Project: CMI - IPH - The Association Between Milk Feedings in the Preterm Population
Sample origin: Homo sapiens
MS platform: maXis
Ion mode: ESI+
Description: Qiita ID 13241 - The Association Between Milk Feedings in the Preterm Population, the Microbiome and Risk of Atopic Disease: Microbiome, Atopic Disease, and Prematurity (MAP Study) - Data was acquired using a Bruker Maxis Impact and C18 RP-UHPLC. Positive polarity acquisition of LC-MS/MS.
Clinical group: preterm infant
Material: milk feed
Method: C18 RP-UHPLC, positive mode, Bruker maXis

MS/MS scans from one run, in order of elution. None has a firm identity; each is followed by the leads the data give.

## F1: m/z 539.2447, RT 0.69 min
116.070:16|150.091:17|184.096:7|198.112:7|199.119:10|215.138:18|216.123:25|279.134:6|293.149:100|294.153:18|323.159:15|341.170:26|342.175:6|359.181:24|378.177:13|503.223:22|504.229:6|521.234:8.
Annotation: C22H39N2O13+; most likely C22H38N2O13 as [M+H]+. No structure assigned. Estimated probability 0.89.
Peak formulas, by exact mass: 521.234 C22H37N2O12+ (H2O lost) | 503.223 C22H35N2O11+ (2 H2O lost) | 378.177 C19H26N2O6+• | 359.181 C16H27N2O7+ | 341.170 C16H25N2O6+ | 293.149 C15H21N2O4+ | 279.134 C14H19N2O4+ | 216.123 C10H18NO4+ | 215.138 C10H19N2O3+ | 198.112 C10H16NO3+ | 184.096 C9H14NO3+ | 150.091 C9H12NO+ | 116.070 C5H10NO2+

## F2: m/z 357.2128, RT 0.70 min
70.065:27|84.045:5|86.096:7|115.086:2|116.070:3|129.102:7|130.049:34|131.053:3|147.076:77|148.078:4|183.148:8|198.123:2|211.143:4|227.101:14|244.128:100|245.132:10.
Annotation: Tentatively Ile-Pro-Gln, CCC(C)C(N)C(=O)N1CCCC1C(=O)NC(CCC(N)=O)C(=O)O or a related isomer (C16H28N4O5, [M+H]+). Estimated probability 0.53.
Peak formulas, by exact mass: 244.128 C10H18N3O4+ | 227.101 C10H15N2O4+ | 211.143 C11H19N2O2+ | 183.148 C10H19N2O+ | 147.076 C5H11N2O3+ | 130.049 C5H8NO3+ | 129.102 C6H13N2O+ | 86.096 C5H12N+ | 84.045 C4H6NO+ | 70.065 C4H8N+
Chance of each structure for C16H28N4O5 [M+H]+: Ile-Pro-Gln, CCC(C)C(N)C(=O)N1CCCC1C(=O)NC(CCC(N)=O)C(=O)O: 0.38 | Leu-Pro-Gln, CC(C)CC(N)C(=O)N1CCCC1C(=O)NC(CCC(N)=O)C(=O)O: 0.20 | not listed: 0.42

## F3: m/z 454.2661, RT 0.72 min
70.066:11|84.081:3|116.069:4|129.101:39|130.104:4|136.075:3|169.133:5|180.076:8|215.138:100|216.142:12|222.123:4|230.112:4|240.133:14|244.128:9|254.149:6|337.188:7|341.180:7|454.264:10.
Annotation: C21H36N5O6+; most likely C21H35N5O6 as [M+H]+. No structure assigned. Class: Polypeptides. A better scan would help confirm this. Estimated probability 0.88.
Peak formulas, by exact mass: 454.264 precursor | 341.180 C15H25N4O5+ | 254.149 C12H20N3O3+ | 244.128 C10H18N3O4+ | 240.133 C11H18N3O3+ | 222.123 C11H16N3O2+ | 215.138 C10H19N2O3+ | 180.076 C8H10N3O2+ | 169.133 C9H17N2O+ | 129.101 C6H13N2O+ | 116.069 C5H10NO2+ | 70.066 C4H8N+
Chance of each structure for C21H35N5O6 [M+H]+: CC(C)C(NC(=O)C1CCCN1C(=O)C(CCCCN)NC(=O)C1CCC(=O)N1)C(=O)O (in silico): 0.18 | not listed: 0.82

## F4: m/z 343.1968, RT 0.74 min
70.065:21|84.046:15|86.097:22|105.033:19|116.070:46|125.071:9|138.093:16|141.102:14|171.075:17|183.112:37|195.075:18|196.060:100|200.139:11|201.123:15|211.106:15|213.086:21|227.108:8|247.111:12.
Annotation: Tentatively Leu-Asn-Pro, CC(C)CC(N)C(=O)NC(CC(N)=O)C(=O)N1CCCC1C(=O)O or a related isomer (C15H26N4O5, [M+H]+). Class: Polypeptides. Estimated probability 0.52.
Peak formulas, by exact mass: 213.086 C9H13N2O4+ | 201.123 C9H17N2O3+ | 200.139 C9H18N3O2+ | 196.060 C9H10NO4+ | 183.112 C9H15N2O2+ | 141.102 C7H13N2O+ | 125.071 C6H9N2O+ | 116.070 C5H10NO2+ | 105.033 C7H5O+ | 70.065 C4H8N+
Chance of each structure for C15H26N4O5 [M+H]+: Leu-Asn-Pro, CC(C)CC(N)C(=O)NC(CC(N)=O)C(=O)N1CCCC1C(=O)O: 0.15 | Ile-Asn-Pro, CCC(C)C(N)C(=O)NC(CC(N)=O)C(=O)N1CCCC1C(=O)O: 0.07 | not listed: 0.78

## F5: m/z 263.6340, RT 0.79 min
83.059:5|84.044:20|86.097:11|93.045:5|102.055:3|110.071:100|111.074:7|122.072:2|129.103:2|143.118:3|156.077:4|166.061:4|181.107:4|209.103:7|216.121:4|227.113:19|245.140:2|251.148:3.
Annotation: No formula scored well. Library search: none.

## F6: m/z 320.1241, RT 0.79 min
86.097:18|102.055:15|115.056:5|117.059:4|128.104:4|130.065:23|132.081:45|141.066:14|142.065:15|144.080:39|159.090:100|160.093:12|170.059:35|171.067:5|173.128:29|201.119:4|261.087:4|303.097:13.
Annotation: Tentatively Tryptophyl-Aspartate, NC(Cc1c[nH]c2ccccc12)C(=O)NC(CC(=O)O)C(=O)O or a related isomer (C15H17N3O5, [M+H]+). Class: Carboxylic acids and derivatives. Estimated probability 0.67.
Peak formulas, by exact mass: 303.097 C15H15N2O5+ (NH3 lost) | 170.059 C11H8NO+ | 159.090 C10H11N2+ | 144.080 C10H10N+ | 142.065 C10H8N+ | 141.066 C6H9N2O2+ | 132.081 C9H10N+ | 130.065 C9H8N+ | 102.055 C4H8NO2+ | 86.097 C5H12N+
Chance of each structure for C15H17N3O5 [M+H]+: Tryptophyl-Aspartate, NC(Cc1c[nH]c2ccccc12)C(=O)NC(CC(=O)O)C(=O)O: 0.67 | not listed: 0.33

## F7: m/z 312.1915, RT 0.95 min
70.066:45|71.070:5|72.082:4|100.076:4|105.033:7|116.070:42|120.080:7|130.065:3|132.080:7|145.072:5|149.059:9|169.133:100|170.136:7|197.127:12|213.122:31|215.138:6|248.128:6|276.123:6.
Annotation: Likely Val-pro-pro, CC(C)C(N)C(=O)N1CCCC1C(=O)N1CCCC1C(=O)O or a close isomer (C15H25N3O4, [M+H]+). Estimated probability 0.80.
Peak formulas, by exact mass: 248.128 C14H18NO3+ (CH8N2O lost) | 215.138 C10H19N2O3+ (C5H7NO lost) | 213.122 C10H17N2O3+ (C5H9NO lost) | 169.133 C9H17N2O+ | 149.059 C9H9O2+ | 132.080 C9H10N+ | 120.080 C8H10N+ | 116.070 C5H10NO2+ | 105.033 C7H5O+ | 70.066 C4H8N+
Chance of each structure for C15H25N3O4 [M+H]+: Val-pro-pro, CC(C)C(N)C(=O)N1CCCC1C(=O)N1CCCC1C(=O)O: 0.47 | Pro-Val-Pro, CC(C)C(NC(=O)C1CCCN1)C(=O)N1CCCC1C(=O)O: 0.17 | not listed: 0.36

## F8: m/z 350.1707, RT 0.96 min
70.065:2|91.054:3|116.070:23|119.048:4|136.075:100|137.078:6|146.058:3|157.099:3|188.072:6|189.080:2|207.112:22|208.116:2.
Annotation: Tentatively Ala-Tyr-Pro, CC(N)C(=O)NC(Cc1ccc(O)cc1)C(=O)N1CCCC1C(=O)O or a related isomer (C17H23N3O5, [M+H]+). Class: Carboxylic acids and derivatives. Estimated probability 0.52.
Peak formulas, by exact mass: 207.112 C11H15N2O2+ | 136.075 C8H10NO+ | 116.070 C5H10NO2+
Chance of each structure for C17H23N3O5 [M+H]+: Ala-Tyr-Pro, CC(N)C(=O)NC(Cc1ccc(O)cc1)C(=O)N1CCCC1C(=O)O: 0.27 | Tyr-Ala-Pro, CC(NC(=O)C(N)Cc1ccc(O)cc1)C(=O)N1CCCC1C(=O)O: 0.14 | not listed: 0.59

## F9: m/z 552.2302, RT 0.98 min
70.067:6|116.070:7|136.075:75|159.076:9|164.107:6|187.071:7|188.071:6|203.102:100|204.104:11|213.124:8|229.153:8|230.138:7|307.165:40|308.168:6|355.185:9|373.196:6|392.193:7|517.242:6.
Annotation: Tentatively CC(NC(=O)C(N)CC(=O)O)C(=O)NC(Cc1ccc(O)cc1)C(=O)N1CCCC1C(=O)NC(CO)C(=O)O or a related isomer (C24H33N5O10, [M+H]+). Class: Polypeptides. Estimated probability 0.52.
Peak formulas, by exact mass: 373.196 C17H29N2O7+ | 355.185 C17H27N2O6+ | 307.165 C16H23N2O4+ | 230.138 C11H20NO4+ | 203.102 C8H15N2O4+ | 188.071 C11H10NO2+ | 187.071 C7H11N2O4+ | 164.107 C10H14NO+ | 159.076 C6H11N2O3+ | 136.075 C8H10NO+ | 116.070 C5H10NO2+
Chance of each structure for C24H33N5O10 [M+H]+: CC(NC(=O)C(N)CC(=O)O)C(=O)NC(Cc1ccc(O)cc1)C(=O)N1CCCC1C(=O)NC(CO)C(=O)O: 0.15 | not listed: 0.85

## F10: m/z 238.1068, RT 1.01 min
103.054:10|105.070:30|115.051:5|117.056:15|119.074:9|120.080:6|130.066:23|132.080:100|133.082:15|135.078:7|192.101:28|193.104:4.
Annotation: Tentatively 2-[(2-methoxyacetyl)amino]-3-phenylpropanoic acid, COCC(=O)NC(Cc1ccccc1)C(=O)O or a related isomer (C12H15NO4, [M+H]+). Class: Carboxylic acids and derivatives. Estimated probability 0.51.
Peak formulas, by exact mass: 192.101 C11H14NO2+ (CH2O2 lost) | 132.080 C9H10N+ | 130.066 C9H8N+ | 120.080 C8H10N+ | 117.056 C8H7N+• | 105.070 C8H9+ | 103.054 C8H7+
Chance of each structure for C12H15NO4 [M+H]+: 2-[(2-methoxyacetyl)amino]-3-phenylpropanoic acid, COCC(=O)NC(Cc1ccccc1)C(=O)O: 0.34 | N-lactoyl-phenylalanine, CC(O)C(=O)NC(Cc1ccccc1)C(=O)O: 0.05 | not listed: 0.61

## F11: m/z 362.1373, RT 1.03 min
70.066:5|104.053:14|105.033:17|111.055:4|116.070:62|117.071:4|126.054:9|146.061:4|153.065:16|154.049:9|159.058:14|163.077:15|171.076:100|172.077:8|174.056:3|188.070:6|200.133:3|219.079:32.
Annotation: Tentatively Asp-Met-Pro, CSCCC(NC(=O)C(N)CC(=O)O)C(=O)N1CCCC1C(=O)O or a related isomer (C14H23N3O6S, [M+H]+). Class: Carboxylic acids and derivatives. Estimated probability 0.68.
Peak formulas, by exact mass: 219.079 C8H15N2O3S+ | 188.070 C11H10NO2+ | 171.076 C7H11N2O3+ | 159.058 C6H11N2OS+ | 154.049 C7H8NO3+ | 153.065 C7H9N2O2+ | 146.061 C9H8NO+ | 126.054 C6H8NO2+ | 116.070 C5H10NO2+ | 111.055 C5H7N2O+ | 105.033 C7H5O+ | 104.053 C4H10NS+
Chance of each structure for C14H23N3O6S [M+H]+: Asp-Met-Pro, CSCCC(NC(=O)C(N)CC(=O)O)C(=O)N1CCCC1C(=O)O: 0.68 | not listed: 0.32

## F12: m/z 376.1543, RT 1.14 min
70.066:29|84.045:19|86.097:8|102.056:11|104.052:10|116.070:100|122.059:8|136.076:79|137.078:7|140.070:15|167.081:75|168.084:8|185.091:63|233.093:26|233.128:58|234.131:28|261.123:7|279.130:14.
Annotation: C15H26N3O6S+; most likely C15H25N3O6S as [M+H]+. No structure assigned. Estimated probability 0.73.
Peak formulas, by exact mass: 261.123 C14H17N2O3+ | 233.128 C13H17N2O2+ | 185.091 C8H13N2O3+ | 167.081 C8H11N2O2+ | 140.070 C7H10NO2+ | 136.076 C8H10NO+ | 122.059 C7H8NO+ | 116.070 C5H10NO2+ | 104.052 C4H10NS+ | 102.056 C4H8NO2+ | 84.045 C4H6NO+

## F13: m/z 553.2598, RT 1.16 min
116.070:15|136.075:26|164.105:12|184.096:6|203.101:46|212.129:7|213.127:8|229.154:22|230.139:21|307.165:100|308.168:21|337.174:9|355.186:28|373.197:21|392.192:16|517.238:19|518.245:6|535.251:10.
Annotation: Best ion formula, uncertain: C24H37N6O9+. The call may need more than this one scan. Estimated probability 0.58.
Peak formulas, by exact mass: 535.251 C24H35N6O8+ (H2O lost) | 517.238 C24H33N6O7+ (2 H2O lost) | 373.197 C18H25N6O3+ | 337.174 C17H25N2O5+ | 307.165 C16H23N2O4+ | 229.154 C11H21N2O3+ | 213.127 C15H17O+ | 203.101 C8H15N2O4+ | 184.096 C9H14NO3+ | 164.105 C8H12N4+• | 136.075 C8H10NO+ | 116.070 C5H10NO2+
Chance of each structure for C24H36N6O9 [M+H]+: NCC(=O)N1CCCC1C(=O)N1CC(O)CC1C(=O)NCC(=O)N1CCCC1C(=O)N1CC(O)CC1C(=O)O: 0.20 | not listed: 0.80

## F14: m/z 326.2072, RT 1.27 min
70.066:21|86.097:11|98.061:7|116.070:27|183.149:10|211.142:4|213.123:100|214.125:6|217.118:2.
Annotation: Tentatively Ile-Pro-Pro, CCC(C)C(N)C(=O)N1CCCC1C(=O)N1CCCC1C(=O)O or a related isomer (C16H27N3O4, [M+H]+). Estimated probability 0.52.
Peak formulas, by exact mass: 213.123 C10H17N2O3+ | 183.149 C10H19N2O+ | 116.070 C5H10NO2+ | 86.097 C5H12N+ | 70.066 C4H8N+
Chance of each structure for C16H27N3O4 [M+H]+: Ile-Pro-Pro, CCC(C)C(N)C(=O)N1CCCC1C(=O)N1CCCC1C(=O)O: 0.34 | Leu-Pro-Pro, CC(C)CC(N)C(=O)N1CCCC1C(=O)N1CCCC1C(=O)O: 0.30 | not listed: 0.36

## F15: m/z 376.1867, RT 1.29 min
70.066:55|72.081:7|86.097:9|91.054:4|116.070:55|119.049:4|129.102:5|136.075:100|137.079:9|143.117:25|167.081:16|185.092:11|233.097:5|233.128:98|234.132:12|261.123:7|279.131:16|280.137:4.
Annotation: Tentatively Pro-Tyr-Pro, O=C(NC(Cc1ccc(O)cc1)C(=O)N1CCCC1C(=O)O)C1CCCN1 or a related isomer (C19H25N3O5, [M+H]+). Estimated probability 0.60.
Peak formulas, by exact mass: 261.123 C14H17N2O3+ | 233.128 C13H17N2O2+ | 185.092 C8H13N2O3+ | 167.081 C8H11N2O2+ | 143.117 C7H15N2O+ | 136.075 C8H10NO+ | 129.102 C6H13N2O+ | 119.049 C8H7O+ | 116.070 C5H10NO2+ | 91.054 C7H7+ | 86.097 C5H12N+ | 72.081 C4H10N+ | 70.066 C4H8N+
Chance of each structure for C19H25N3O5 [M+H]+: Pro-Tyr-Pro, O=C(NC(Cc1ccc(O)cc1)C(=O)N1CCCC1C(=O)O)C1CCCN1: 0.60 | Tyr-Pro-Pro, NC(Cc1ccc(O)cc1)C(=O)N1CCCC1C(=O)N1CCCC1C(=O)O: 0.08 | not listed: 0.32
